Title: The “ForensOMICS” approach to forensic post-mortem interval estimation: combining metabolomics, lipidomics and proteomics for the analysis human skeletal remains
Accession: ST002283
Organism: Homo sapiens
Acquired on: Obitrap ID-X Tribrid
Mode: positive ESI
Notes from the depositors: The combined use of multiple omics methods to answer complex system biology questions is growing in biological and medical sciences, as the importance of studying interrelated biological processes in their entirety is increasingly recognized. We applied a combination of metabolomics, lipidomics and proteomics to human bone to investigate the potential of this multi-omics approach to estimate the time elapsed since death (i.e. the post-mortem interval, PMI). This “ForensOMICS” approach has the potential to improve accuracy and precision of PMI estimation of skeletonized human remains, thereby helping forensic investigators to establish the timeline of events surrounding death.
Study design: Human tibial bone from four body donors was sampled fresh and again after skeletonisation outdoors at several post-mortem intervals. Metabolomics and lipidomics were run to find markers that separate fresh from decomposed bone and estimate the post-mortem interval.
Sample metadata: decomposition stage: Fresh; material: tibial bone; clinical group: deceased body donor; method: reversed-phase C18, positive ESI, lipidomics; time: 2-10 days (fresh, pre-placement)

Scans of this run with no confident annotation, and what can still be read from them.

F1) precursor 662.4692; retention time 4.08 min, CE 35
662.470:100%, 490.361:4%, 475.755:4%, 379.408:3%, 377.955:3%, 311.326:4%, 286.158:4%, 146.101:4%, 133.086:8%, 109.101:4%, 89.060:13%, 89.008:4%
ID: Best ion formula, uncertain: C31H68NO13+. This scan alone may not settle the call.

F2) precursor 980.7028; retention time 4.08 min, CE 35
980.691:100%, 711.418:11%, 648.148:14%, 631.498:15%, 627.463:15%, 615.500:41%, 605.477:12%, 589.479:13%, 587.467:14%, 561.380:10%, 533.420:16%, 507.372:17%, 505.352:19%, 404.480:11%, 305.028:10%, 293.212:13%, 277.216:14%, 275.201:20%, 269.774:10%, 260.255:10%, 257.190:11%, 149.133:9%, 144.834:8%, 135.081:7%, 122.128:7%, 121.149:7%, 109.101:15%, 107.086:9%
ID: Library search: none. No confident formula. Small ions: 149.133 C11H17+, 109.101 C8H13+, 107.086 C8H11+.

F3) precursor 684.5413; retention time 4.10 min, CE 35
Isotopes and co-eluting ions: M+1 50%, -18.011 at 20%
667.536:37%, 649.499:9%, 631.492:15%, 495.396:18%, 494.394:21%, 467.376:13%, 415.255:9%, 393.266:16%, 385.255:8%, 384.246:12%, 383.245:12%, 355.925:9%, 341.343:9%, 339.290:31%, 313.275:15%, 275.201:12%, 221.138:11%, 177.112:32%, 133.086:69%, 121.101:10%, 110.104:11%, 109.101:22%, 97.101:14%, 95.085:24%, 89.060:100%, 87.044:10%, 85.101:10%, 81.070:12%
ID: Best ion formula, uncertain: C39H74NO8+. This scan alone may not settle the call.
Peaks: 81.070: C6H9+; 85.101: C6H13+; 87.044: C4H7O2+; 95.085: C7H11+; 97.101: C7H13+; 109.101: C8H13+; 275.201: C18H27O2+; 313.275: C19H37O3+; 339.290: C21H39O3+; 631.492: C39H67O6+ (loss of 2 H2O + NH3); 667.536: C39H73NO7+•

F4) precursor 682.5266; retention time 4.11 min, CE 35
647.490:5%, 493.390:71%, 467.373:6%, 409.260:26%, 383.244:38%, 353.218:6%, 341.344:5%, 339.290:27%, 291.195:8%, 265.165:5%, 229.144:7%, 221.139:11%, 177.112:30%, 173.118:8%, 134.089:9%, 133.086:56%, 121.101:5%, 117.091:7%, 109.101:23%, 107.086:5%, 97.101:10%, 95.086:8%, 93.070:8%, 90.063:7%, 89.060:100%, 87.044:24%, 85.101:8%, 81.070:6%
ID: Best ion formula, uncertain: C39H72NO8+. This scan alone may not settle the call. The spectrum may be mixed.
Peaks: 81.070: C6H9+; 85.101: C6H13+; 87.044: C4H7O2+; 93.070: C7H9+; 95.086: C7H11+; 97.101: C7H13+; 107.086: C8H11+; 109.101: C8H13+; 117.091: C6H13O2+; 173.118: C9H17O3+; 229.144: C12H21O4+; 265.165: C12H25O6+; 291.195: C18H27O3+; 339.290: C21H39O3+; 353.218: C16H33O8+; 383.244: C21H35O6+; 409.260: C23H37O6+; 467.373: C28H51O5+; 493.390: C30H53O5+; 647.490: C39H67O7+ (loss of H2O + NH3)

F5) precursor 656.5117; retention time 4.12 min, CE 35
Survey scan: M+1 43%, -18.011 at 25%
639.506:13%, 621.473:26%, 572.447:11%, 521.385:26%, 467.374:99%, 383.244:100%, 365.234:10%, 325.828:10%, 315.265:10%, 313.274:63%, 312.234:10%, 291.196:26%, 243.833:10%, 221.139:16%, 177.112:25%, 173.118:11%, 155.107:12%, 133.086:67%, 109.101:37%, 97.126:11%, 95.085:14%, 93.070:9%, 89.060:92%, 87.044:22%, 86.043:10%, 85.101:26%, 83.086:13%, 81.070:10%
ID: Best ion formula, uncertain: C37H70NO8+.
Peaks: 81.070: C6H9+; 83.086: C6H11+; 85.101: C6H13+; 87.044: C4H7O2+; 93.070: C7H9+; 95.085: C7H11+; 109.101: C8H13+; 155.107: C9H15O2+; 173.118: C9H17O3+; 291.196: C18H27O3+; 313.274: C19H37O3+; 383.244: C21H35O6+; 467.374: C28H51O5+; 621.473: C37H65O7+ (loss of H2O + NH3); 639.506: C37H69NO7+•

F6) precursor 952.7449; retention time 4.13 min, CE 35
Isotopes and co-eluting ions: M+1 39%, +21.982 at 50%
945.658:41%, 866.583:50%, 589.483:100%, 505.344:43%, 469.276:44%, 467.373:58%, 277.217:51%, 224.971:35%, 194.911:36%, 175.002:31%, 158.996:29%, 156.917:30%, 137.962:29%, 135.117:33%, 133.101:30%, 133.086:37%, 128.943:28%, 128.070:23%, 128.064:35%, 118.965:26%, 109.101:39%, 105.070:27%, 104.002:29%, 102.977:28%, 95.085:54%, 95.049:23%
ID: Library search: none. No confident formula. Small ions: 109.101 C8H13+, 105.070 C8H9+, 95.085 C7H11+, 95.049 C6H7O+.

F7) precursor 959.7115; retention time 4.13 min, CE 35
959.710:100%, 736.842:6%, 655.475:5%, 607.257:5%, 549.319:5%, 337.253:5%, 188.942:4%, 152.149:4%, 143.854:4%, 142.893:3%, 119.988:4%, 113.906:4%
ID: Best ion formula, uncertain: C62H96NaO6+. Another ion of the same compound would help confirm this.

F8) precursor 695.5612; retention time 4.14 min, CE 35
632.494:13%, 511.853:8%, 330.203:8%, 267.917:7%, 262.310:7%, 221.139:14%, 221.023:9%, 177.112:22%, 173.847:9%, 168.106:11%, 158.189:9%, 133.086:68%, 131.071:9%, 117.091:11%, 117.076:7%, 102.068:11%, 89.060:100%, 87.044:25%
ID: Best ion formula, uncertain: C39H73N4O6+. What was isolated is the M+2 isotope of that ion. The spectrum may be mixed.

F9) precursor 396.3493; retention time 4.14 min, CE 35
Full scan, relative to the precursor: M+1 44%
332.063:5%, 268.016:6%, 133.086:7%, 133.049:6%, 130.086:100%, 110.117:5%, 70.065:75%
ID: Best ion formula, uncertain: C24H46NO3+. This scan alone may not settle the call.
Possible structures for C24H45NO3 [M+H]+ (probability): CCCCCCCCCCCCCCOC(=O)C1CCCN1C(=O)CCCC: 0.10; not listed: 0.90
Peaks: 70.065: C4H8N+; 130.086: C6H12NO2+

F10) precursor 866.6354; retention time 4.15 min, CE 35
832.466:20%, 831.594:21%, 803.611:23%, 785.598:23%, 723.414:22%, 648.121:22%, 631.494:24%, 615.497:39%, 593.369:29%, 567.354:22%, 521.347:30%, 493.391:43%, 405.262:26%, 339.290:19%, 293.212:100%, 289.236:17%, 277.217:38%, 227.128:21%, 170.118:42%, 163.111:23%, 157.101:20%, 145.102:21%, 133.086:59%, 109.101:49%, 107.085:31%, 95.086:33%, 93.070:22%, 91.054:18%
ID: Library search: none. No confident formula. Small ions: 170.118 C9H16NO2+, 157.101 C12H13+, 109.101 C8H13+, 107.085 C8H11+, 95.086 C7H11+, 93.070 C7H9+, 91.054 C7H7+.

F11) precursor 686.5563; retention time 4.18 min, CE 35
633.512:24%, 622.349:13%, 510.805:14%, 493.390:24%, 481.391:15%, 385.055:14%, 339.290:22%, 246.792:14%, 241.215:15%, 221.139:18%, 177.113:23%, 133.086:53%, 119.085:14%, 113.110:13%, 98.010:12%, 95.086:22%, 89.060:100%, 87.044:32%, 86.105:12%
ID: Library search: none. No confident formula. Small ions: 119.085 C9H11+, 95.086 C7H11+, 89.060 C4H9O2+, 87.044 C4H7O2+.

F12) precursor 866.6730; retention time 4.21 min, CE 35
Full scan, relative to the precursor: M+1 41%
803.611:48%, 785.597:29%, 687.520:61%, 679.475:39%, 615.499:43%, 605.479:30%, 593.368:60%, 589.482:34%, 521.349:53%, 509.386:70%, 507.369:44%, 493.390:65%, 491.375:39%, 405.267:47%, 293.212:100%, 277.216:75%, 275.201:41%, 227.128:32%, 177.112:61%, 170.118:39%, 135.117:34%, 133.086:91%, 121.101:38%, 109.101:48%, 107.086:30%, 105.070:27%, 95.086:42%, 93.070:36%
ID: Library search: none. No confident formula. Small ions: 170.118 C9H16NO2+, 109.101 C8H13+, 107.086 C8H11+, 105.070 C8H9+, 95.086 C7H11+, 93.070 C7H9+.

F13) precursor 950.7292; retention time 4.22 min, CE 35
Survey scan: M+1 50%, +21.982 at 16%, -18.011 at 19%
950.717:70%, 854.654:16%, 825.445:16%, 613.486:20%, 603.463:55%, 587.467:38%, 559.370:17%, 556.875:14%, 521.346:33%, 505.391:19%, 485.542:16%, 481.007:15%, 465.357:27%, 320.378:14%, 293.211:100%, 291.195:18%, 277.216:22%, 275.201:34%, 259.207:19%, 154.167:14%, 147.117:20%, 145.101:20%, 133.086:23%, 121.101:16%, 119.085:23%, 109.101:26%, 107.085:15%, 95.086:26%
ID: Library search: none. No confident formula. Small ions: 147.117 C11H15+, 145.101 C11H13+, 119.085 C9H11+, 109.101 C8H13+, 107.085 C8H11+, 95.086 C7H11+.

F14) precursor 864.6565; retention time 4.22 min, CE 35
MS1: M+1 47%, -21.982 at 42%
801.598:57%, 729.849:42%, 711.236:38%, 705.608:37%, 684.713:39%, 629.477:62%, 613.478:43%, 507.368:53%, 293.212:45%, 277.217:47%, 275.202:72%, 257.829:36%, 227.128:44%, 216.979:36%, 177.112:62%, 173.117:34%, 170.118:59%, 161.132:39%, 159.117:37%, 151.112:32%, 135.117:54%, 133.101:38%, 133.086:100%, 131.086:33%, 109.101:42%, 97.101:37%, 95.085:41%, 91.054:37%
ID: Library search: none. No confident formula. Small ions: 170.118 C9H16NO2+, 161.132 C12H17+, 159.117 C12H15+, 151.112 C10H15O+, 131.086 C10H11+, 109.101 C8H13+, 97.101 C7H13+, 95.085 C7H11+, 91.054 C7H7+.

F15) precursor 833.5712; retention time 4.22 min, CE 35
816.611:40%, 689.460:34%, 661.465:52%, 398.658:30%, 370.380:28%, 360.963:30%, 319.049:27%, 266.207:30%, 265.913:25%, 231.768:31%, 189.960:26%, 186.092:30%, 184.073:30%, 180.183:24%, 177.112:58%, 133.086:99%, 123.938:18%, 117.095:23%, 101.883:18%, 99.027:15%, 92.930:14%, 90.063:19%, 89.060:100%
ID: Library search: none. No confident formula. Small ions: 89.060 C4H9O2+.
